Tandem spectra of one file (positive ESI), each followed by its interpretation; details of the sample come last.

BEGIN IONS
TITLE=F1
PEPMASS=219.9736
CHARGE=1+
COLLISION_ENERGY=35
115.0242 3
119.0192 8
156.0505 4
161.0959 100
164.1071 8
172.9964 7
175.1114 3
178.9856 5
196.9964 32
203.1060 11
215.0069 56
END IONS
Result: No confident formula. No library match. The spectrum may be mixed. Retention time: 9.8 min.

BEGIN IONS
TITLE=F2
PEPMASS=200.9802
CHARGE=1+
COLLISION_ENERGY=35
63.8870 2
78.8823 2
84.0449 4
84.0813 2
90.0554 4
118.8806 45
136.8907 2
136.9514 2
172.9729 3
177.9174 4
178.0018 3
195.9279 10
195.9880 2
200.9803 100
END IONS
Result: No confident formula. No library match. Retention time: 9.3 min.

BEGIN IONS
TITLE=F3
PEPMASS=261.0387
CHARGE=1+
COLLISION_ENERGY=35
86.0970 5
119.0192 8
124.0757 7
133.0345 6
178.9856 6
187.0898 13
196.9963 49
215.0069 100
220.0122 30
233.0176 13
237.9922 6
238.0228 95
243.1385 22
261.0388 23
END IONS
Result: No confident formula. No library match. Retention time: 9.0 min.

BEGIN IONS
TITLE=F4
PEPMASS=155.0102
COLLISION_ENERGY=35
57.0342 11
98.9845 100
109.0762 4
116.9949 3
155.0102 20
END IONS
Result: The ion is C3H8O5P+. Retention time: 9.6 min.
Assigned peaks: 57.0342 C3H5O+; 98.9845 H4O4P+; 155.0102 precursor
Candidates, with the chance of each: 30% Glycerol 3-phosphate, O=P(O)(O)OCC(O)CO as [M+H-H2O]+; 4% glycerol 1,2-cyclic phosphate, O=P1(O)OCC(CO)O1 as [M+H]+; 66% none of these

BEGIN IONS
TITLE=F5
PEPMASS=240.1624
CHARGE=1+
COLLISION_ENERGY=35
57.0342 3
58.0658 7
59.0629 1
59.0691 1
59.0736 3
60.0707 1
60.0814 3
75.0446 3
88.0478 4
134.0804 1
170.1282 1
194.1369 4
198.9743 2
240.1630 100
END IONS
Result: No confident formula. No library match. Retention time: 8.8 min.

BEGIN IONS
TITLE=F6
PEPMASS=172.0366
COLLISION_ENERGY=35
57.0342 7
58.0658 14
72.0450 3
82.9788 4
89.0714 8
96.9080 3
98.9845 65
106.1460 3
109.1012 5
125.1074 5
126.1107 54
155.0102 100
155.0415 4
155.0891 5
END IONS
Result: Likely formula C3H10NO5P ([M+H]+, ion C3H11NO5P+). Retention time: 9.9 min.
Assigned peaks: 57.0342 C3H5O+; 58.0658 C3H8N+; 98.9845 H4O4P+; 155.0102 C3H8O5P+

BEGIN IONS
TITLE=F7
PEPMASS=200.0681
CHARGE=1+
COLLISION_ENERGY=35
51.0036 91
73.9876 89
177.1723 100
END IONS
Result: The ion is C7H15KNO3+. This ion alone may not settle the call. Retention time: 8.8 min.

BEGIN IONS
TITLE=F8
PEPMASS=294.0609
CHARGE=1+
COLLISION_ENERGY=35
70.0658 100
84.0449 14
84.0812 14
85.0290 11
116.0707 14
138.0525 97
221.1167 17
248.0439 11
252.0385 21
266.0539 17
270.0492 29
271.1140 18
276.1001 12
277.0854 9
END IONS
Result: By mass alone: 85.0290 C4H5O2+, 84.0812 C5H10N+, 84.0449 C4H6NO+. No confident formula. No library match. Retention time: 9.5 min.

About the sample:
MS platform: Q Exactive
Time: 96 hours
Treatment: 13C7,15N-labelled homarine
Dose: 90 nM
Setting: Puget Sound seawater, 8 m depth, summer
Material: marine particulate matter on filter
Latitude and longitude as deposited: 48.15 N, 123.01 W
Method: HILIC positive mode DDA
Dataset: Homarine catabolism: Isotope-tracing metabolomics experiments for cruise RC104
